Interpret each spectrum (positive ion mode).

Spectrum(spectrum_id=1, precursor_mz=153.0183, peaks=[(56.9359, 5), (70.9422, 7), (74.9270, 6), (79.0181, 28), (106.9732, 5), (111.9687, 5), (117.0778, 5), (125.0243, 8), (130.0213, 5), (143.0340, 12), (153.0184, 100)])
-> The ion is C7H5O4+. A better scan would help confirm this. RT 272 s.

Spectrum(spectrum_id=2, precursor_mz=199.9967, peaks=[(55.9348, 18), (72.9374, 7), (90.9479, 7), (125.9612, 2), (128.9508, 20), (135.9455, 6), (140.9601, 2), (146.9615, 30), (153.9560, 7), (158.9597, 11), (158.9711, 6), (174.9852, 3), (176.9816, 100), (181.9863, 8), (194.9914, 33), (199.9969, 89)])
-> Reads as inorganic or metal-containing ion. Confidence 0.80. RT 277 s.

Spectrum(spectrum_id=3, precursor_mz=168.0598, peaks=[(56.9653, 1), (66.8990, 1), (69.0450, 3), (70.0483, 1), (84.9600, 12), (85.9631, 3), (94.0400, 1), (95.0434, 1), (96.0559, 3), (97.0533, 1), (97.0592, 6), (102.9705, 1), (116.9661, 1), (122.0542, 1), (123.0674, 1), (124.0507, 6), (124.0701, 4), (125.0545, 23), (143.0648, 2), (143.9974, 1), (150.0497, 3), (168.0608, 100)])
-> The ion is C6H7N4O2+. The selected precursor is its M+1 isotope peak. RT 280 s.

Spectrum(spectrum_id=4, precursor_mz=194.1178, z="1+", peaks=[(58.0656, 16, "C3H8N+ loss of C8H8O2"), (107.0494, 20, "C7H7O+ loss of C4H9NO"), (135.0442, 66, "C8H7O2+ loss of C3H9N"), (194.1179, 100, "precursor")])
-> C11H16NO2+; most likely C11H16NO2 as [M]+. No structure assigned. Confidence 0.88. RT 284 s.
Structure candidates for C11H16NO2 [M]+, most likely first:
(4-carboxyphenyl)methyl-trimethylazanium, C[N+](C)(C)Cc1ccc(C(=O)O)cc1, p=0.52
(3-carboxyphenyl)methyl-trimethylazanium, C[N+](C)(C)Cc1cccc(C(=O)O)c1, p=0.06
something else, p=0.42

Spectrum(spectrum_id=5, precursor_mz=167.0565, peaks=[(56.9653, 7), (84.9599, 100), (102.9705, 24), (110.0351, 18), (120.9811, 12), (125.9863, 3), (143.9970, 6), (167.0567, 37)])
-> Ion formula probably C6H7N4O2+. Much of the strong signal is not assigned to this ion. RT 288 s.

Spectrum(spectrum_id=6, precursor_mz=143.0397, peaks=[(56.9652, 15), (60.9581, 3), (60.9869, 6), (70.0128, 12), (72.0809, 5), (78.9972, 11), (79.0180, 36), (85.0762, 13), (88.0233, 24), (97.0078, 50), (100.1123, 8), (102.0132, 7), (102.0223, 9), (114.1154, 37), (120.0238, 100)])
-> No annotation. RT 298 s.

Spectrum(spectrum_id=7, precursor_mz=173.1286, peaks=[(72.0444, 11, "C3H6NO+ loss of C5H11NO"), (80.9929, 3), (86.0602, 100, "C4H8NO+ loss of C4H9NO"), (99.0034, 5), (104.0088, 4), (113.1072, 14, "C6H13N2+ loss of C2H4O2"), (114.0915, 63, "C6H12NO+ loss of C2H5NO"), (122.0192, 29), (128.0704, 14, "C6H10NO2+ loss of C2H7N"), (132.0037, 15), (150.0144, 46), (173.1286, 5, "precursor")])
-> Tentatively 4-acetamido-N,N-dimethylbutanamide, CC(=O)NCCCC(=O)N(C)C (C8H16N2O2, [M+H]+). Likely class: Carboxylic acids and derivatives. Confidence 0.50. RT 298 s.
Structure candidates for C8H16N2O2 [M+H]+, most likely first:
4-acetamido-N,N-dimethylbutanamide, CC(=O)NCCCC(=O)N(C)C, p=0.50
CCNC(=O)CCCNC(C)=O (in silico), p=0.08
something else, p=0.42

Spectrum(spectrum_id=8, precursor_mz=224.0918, z="1+", peaks=[(79.0544, 6, "C6H7+ loss of C5H7NO4"), (91.0543, 7, "C7H7+ loss of C4H7NO4"), (93.0702, 5, "C7H9+ loss of C4H5NO4"), (103.0544, 7, "C8H7+ loss of C3H7NO4"), (105.0701, 20, "C8H9+ loss of C3H5NO4"), (113.9641, 6), (117.0573, 6), (119.0731, 2), (130.0654, 4, "C9H8N+ loss of C2H6O4"), (132.0810, 63, "C9H10N+ loss of C2H4O4"), (141.9583, 5), (159.9693, 7), (178.0865, 100, "C10H12NO2+ loss of CH2O2"), (224.0927, 14, "precursor")])
-> Tentatively 2-(carboxymethylamino)-3-phenylpropanoic acid, O=C(O)CNC(Cc1ccccc1)C(=O)O (C11H13NO4, [M+H]+). Likely class: Carboxylic acids and derivatives. Confidence 0.51. RT 302 s.
Structure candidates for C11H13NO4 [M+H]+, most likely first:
2-(carboxymethylamino)-3-phenylpropanoic acid, O=C(O)CNC(Cc1ccccc1)C(=O)O, p=0.51
something else, p=0.49

Spectrum(spectrum_id=9, precursor_mz=194.1178, peaks=[(58.0656, 14, "C3H8N+ loss of C8H8O2"), (107.0493, 22, "C7H7O+ loss of C4H9NO"), (130.0173, 1), (135.0442, 62, "C8H7O2+ loss of C3H9N"), (170.9734, 2), (194.1179, 100, "precursor")])
-> C11H16NO2+; most likely C11H16NO2 as [M]+. No structure assigned. Confidence 0.88. RT 309 s.
Structure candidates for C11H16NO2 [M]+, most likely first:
(4-carboxyphenyl)methyl-trimethylazanium, C[N+](C)(C)Cc1ccc(C(=O)O)cc1, p=0.52
(3-carboxyphenyl)methyl-trimethylazanium, C[N+](C)(C)Cc1cccc(C(=O)O)c1, p=0.06
something else, p=0.42

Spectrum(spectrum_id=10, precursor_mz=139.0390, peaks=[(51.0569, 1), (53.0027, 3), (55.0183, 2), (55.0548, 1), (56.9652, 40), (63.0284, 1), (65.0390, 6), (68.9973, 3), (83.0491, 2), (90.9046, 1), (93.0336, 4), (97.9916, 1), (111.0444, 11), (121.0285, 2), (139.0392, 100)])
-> C7H7O3+; most likely C7H6O3 as [M+H]+. No structure assigned. RT 316 s.

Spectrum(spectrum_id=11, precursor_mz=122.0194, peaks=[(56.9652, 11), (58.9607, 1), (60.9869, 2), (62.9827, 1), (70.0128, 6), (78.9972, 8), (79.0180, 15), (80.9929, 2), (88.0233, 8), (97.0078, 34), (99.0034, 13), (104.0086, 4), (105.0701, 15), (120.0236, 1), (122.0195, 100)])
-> Precursor loses H2O to 104.0086. RT 321 s.

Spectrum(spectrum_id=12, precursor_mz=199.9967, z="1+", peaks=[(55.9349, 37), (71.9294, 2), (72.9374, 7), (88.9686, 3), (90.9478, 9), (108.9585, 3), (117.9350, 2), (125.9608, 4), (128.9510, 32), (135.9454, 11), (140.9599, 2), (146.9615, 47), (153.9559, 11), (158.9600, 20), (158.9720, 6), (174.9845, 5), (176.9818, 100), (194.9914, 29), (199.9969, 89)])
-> Reads as inorganic or metal-containing ion. Confidence 0.80. RT 322 s.

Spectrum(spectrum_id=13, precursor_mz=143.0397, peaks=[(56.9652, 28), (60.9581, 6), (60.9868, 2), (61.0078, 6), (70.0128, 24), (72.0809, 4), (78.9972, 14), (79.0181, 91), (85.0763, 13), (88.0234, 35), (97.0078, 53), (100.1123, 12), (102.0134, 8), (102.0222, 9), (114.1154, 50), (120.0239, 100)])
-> No annotation. RT 331 s.

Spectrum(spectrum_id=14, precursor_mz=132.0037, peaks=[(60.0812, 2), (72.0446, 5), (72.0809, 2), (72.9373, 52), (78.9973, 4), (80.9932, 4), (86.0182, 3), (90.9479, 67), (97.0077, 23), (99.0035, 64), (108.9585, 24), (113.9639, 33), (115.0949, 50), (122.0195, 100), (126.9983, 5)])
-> Reads as inorganic or metal-containing ion. Confidence 0.80. RT 346 s.

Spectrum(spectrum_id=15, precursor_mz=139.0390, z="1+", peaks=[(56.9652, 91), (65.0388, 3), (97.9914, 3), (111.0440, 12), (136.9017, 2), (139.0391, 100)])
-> Ion formula probably C7H7O3+. RT 358 s.

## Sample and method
Species: Camellia sinensis
Instrument: Thermo Q-Exactive Focus
Preparation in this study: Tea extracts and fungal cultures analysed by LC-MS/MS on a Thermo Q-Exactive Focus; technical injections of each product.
Treatment: Liubao tea
Material: dark tea leaves
Factory: Guangxi Wuzhou Maosheng Tea Industry Co. Ltd
Time: 6 years storage
Title: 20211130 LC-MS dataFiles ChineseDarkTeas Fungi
Tags: Chinese dark teas, fungi
MassIVE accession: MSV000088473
